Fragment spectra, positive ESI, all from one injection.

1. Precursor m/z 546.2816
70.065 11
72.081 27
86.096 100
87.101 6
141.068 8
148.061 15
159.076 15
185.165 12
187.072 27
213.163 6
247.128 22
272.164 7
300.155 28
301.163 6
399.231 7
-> By mass alone: 159.076 C6H11N2O3+, 86.096 C5H12N+, 72.081 C4H10N+, 70.065 C4H8N+. Possible markers: 86.096 (leucine or isoleucine immonium). tR 100 s.

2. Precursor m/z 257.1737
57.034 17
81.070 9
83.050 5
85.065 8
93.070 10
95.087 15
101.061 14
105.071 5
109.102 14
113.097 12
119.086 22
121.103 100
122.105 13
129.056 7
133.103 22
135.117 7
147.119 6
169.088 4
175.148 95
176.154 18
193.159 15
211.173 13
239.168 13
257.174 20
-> Ion formula probably C14H25O4+. Another ion of the same compound would help confirm this. tR 229 s.

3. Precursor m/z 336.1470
70.066 11 C4H8N+
72.081 4 C4H10N+
81.071 13 C6H9+
86.096 17 C5H12N+
93.071 4 C7H9+
105.070 16 C8H9+
107.087 12 C8H11+
121.103 8
123.118 7
126.022 51 C2H8NO3S+
126.093 10
131.086 4 C10H11+
133.103 12
136.078 8
147.117 76 C11H15+ (loss of C3H11NO6S)
148.122 9
164.070 27 C9H10NO2+ (loss of C5H16O4S)
165.128 23 C11H17O+ (loss of C3H9NO5S)
175.114 20 C9H19OS+ (loss of C5H7NO5)
180.105 16 C7H18NO2S+ (loss of C7H8O4)
182.082 18 C9H12NO3+ (loss of C5H14O3S)
193.123 100 C12H17O2+ (loss of C2H9NO4S)
194.126 17
318.136 29 C14H24NO5S+ (loss of H2O)
319.143 7
-> Ion formula probably C14H26NO6S+. tR 167 s.

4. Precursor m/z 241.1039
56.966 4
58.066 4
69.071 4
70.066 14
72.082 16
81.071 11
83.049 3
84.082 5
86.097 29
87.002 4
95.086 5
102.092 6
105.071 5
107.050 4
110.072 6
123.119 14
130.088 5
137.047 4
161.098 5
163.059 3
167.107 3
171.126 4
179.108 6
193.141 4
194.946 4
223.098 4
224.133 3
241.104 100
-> By mass alone: 105.071 C8H9+, 95.086 C7H11+, 83.049 C5H7O+, 81.071 C6H9+, 69.071 C5H9+. tR 135 s.

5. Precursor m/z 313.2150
55.055 7 C4H7+
81.070 14 C6H9+
85.065 8 C5H9O+
95.085 17 C7H11+
107.086 7 C8H11+
109.102 8
114.129 9
119.086 66 C9H11+ (loss of C12H18O2)
120.089 8
128.144 16
131.087 9
133.101 67 C10H13+ (loss of C11H16O2)
134.106 8
145.101 33 C11H13+ (loss of C10H16O2)
157.101 44 C12H13+ (loss of C9H16O2)
158.104 7
159.117 31 C12H15+ (loss of C9H14O2)
171.117 73 C13H15+ (loss of C8H14O2)
172.120 11
173.132 19 C13H17+ (loss of C8H12O2)
183.117 8 C14H15+ (loss of C7H14O2)
185.133 25 C14H17+ (loss of C7H12O2)
187.149 7 C14H19+ (loss of C7H10O2)
199.149 20 C15H19+ (loss of C6H10O2)
213.164 11 C16H21+ (loss of C5H8O2)
277.194 8 C21H25+ (loss of 2 H2O)
295.205 8 C21H27O+ (loss of H2O)
313.216 100 precursor
-> Ion formula probably C21H29O2+. tR 236 s.

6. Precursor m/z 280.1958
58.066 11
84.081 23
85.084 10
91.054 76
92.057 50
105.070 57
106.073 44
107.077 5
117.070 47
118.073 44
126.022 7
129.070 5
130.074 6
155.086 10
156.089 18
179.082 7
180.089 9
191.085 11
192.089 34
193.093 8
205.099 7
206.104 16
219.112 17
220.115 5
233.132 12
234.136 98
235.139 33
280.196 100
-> By mass alone: 58.066 C3H8N+. tR 228 s.

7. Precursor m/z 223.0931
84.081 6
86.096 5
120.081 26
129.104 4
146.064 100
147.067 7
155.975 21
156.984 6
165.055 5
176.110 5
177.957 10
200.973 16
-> Candidate ion formulas, none certain: C8H19N2OS2+ (score 0.12, explains 47%). tR 51 s.

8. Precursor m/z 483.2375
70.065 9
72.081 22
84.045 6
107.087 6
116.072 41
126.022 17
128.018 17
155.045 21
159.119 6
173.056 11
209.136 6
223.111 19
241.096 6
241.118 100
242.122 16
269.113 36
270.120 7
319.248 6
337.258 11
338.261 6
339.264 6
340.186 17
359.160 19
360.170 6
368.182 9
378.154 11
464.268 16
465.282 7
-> By mass alone: 84.045 C4H6NO+, 72.081 C4H10N+, 70.065 C4H8N+. tR 198 s.

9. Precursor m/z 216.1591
55.055 9 C4H7+ (loss of C7H15NO3)
69.034 6 C4H5O+ (loss of C7H17NO2)
70.066 39 C4H8N+ (loss of C7H14O3)
72.081 100 C4H10N+ (loss of C7H12O3)
74.097 7 C4H12N+ (loss of C7H10O3)
79.055 6 C6H7+ (loss of C5H15NO3)
84.081 8 C5H10N+ (loss of C6H12O3)
84.960 15
86.097 22 C5H12N+ (loss of C6H10O3)
91.055 7 C7H7+ (loss of C4H15NO3)
110.061 8
111.046 6
124.077 25
125.085 24
130.034 7
130.088 6
131.153 6
132.082 11
155.072 11
173.083 8
174.008 6
174.021 30
181.089 8
194.107 9
194.930 10
194.944 44
195.114 9
199.098 9
-> Ion C11H22NO3+, likely [M+H]+ of C11H21NO3; structure open. tR 130 s.

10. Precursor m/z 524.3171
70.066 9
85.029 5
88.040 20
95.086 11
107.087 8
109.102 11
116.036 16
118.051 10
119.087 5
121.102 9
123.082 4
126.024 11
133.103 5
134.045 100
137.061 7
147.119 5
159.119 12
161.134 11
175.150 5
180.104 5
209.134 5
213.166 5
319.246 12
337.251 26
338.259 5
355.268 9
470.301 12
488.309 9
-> By mass alone: 109.102 C8H13+, 107.087 C8H11+, 95.086 C7H11+, 88.040 C3H6NO2+, 85.029 C4H5O2+, 70.066 C4H8N+. tR 208 s.

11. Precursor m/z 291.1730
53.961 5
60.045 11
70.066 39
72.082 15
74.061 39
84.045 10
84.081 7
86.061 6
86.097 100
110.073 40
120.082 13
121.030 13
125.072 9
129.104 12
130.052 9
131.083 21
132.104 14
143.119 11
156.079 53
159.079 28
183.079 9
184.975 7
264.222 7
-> By mass alone: 120.082 C8H10N+, 86.097 C5H12N+, 86.061 C4H8NO+, 84.081 C5H10N+, 84.045 C4H6NO+, 74.061 C3H8NO+, 72.082 C4H10N+, 70.066 C4H8N+, 60.045 C2H6NO+. Possible markers: 86.097 (leucine or isoleucine immonium), 70.066 (proline immonium). Candidate ion formulas, none certain: C13H27N2O3S+ (score 0.13, explains 66%). tR 71 s.

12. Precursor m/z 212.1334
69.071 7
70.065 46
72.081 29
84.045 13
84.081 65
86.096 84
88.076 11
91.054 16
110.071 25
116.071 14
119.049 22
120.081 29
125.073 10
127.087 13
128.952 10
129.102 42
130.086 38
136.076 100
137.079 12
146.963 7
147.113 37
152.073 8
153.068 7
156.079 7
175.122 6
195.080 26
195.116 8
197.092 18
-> Not annotated. tR 33 s.

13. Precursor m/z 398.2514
70.066 4
71.086 15 C5H11+
81.071 5 C6H9+
85.102 5 C6H13+
86.097 9
95.086 5 C7H11+
101.061 9 C5H9O2+
105.071 5 C8H9+
107.087 5 C8H11+
111.045 10
119.087 4
120.082 4
121.102 4 C9H13+
126.024 10
129.056 12
133.103 5
147.067 9
147.119 12
175.112 42 C12H15O+
193.122 38 C12H17O2+
274.121 4
345.206 34 C21H29O4+ (loss of 2 H2O + NH3)
346.215 11 C21H30O4+•
363.174 6
363.217 100 C21H31O5+ (loss of H2O + NH3)
364.220 23
381.227 29 C21H33O6+ (loss of NH3)
-> Ion formula probably C21H36NO6+. tR 190 s.
Candidates for C21H32O6 [M+NH4]+, with the chance of each: 1,11-bis(6-oxooxan-3-yl)undecane-4,8-dione, O=C(CCCC(=O)CCCC1CCC(=O)OC1)CCCC1CCC(=O)OC1 (0.08) | 1,11-bis(2-oxooxan-3-yl)undecane-4,8-dione, O=C(CCCC(=O)CCCC1CCCOC1=O)CCCC1CCCOC1=O (0.06) | 1,11-bis(2-oxooxan-4-yl)undecane-4,8-dione, O=C(CCCC(=O)CCCC1CCOC(=O)C1)CCCC1CCOC(=O)C1 (0.05) | 1,11-bis(6-oxooxan-2-yl)undecane-4,8-dione, O=C(CCCC(=O)CCCC1CCCC(=O)O1)CCCC1CCCC(=O)O1 (0.05) | other (0.76)

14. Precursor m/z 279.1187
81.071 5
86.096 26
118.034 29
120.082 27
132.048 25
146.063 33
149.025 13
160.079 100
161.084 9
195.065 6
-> By mass alone: 86.096 C5H12N+. Possible markers: 86.096 (leucine or isoleucine immonium). Candidate ion formulas, none certain: C11H23N2O2S2+ (score 0.08, explains 63%). tR 168 s.

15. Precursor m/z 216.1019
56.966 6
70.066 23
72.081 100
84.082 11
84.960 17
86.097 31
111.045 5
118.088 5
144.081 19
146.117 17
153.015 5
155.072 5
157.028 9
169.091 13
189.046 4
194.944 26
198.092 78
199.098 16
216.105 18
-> Composition C13H14NO2+; not identified further. tR 113 s.

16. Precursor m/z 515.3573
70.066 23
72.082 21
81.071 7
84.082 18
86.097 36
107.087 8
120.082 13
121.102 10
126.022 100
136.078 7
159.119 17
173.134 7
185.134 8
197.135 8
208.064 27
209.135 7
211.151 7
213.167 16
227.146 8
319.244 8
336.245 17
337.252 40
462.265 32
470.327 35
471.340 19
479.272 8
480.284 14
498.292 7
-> By mass alone: 173.134 C13H17+, 121.102 C9H13+, 107.087 C8H11+, 86.097 C5H12N+, 84.082 C5H10N+, 81.071 C6H9+, 72.082 C4H10N+, 70.066 C4H8N+. Possible markers: 86.097 (leucine or isoleucine immonium), 84.082 (lysine or pipecolate immonium), 70.066 (proline immonium). tR 184 s.

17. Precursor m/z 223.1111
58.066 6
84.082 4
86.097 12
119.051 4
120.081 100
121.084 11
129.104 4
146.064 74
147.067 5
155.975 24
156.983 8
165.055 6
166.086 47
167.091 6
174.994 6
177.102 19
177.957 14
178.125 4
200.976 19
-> By mass alone: 86.097 C5H12N+, 58.066 C3H8N+. tR 58 s.

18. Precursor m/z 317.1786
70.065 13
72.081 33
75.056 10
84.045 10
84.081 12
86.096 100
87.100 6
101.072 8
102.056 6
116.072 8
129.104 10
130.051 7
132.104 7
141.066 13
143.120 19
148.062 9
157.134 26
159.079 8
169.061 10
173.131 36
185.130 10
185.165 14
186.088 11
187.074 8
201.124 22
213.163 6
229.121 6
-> By mass alone: 102.056 C4H8NO2+, 101.072 C4H9N2O+, 86.096 C5H12N+, 84.081 C5H10N+, 84.045 C4H6NO+, 75.056 C2H7N2O+, 72.081 C4H10N+, 70.065 C4H8N+. Possible markers: 86.096 (leucine or isoleucine immonium). tR 47 s.

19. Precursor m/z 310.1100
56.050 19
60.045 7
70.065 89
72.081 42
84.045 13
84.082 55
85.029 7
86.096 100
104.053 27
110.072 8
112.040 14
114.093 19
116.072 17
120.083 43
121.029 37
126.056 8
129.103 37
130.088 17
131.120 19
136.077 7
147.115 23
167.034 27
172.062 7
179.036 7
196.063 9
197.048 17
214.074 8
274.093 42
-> By mass alone: 112.040 C5H6NO2+, 86.096 C5H12N+, 85.029 C4H5O2+, 84.082 C5H10N+, 84.045 C4H6NO+, 72.081 C4H10N+, 70.065 C4H8N+, 60.045 C2H6NO+, 56.050 C3H6N+. Possible markers: 86.096 (leucine or isoleucine immonium), 84.082 (lysine or pipecolate immonium), 70.065 (proline immonium). Candidate ion formulas, none certain: C15H20NO4S+ (score 0.28, explains 63%). tR 128 s.

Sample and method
Source: Mus musculus
MS platform: Q-Exactive
Preparation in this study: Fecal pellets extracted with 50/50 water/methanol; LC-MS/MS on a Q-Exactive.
Latitude and longitude as deposited: 32.84 N, 117.26 W
Genotype: LDLR knockout
Treatment: room air control
Dose: 4 weeks
Material: feces
Setting: On counter
Medium: high-fat diet
Time: collection 7
Cage: 11
Extract: 50/50 water/methanol
Dataset: Mouse Fecal Metabolites
Keywords: Mouse, Fecal, Feces
Accession: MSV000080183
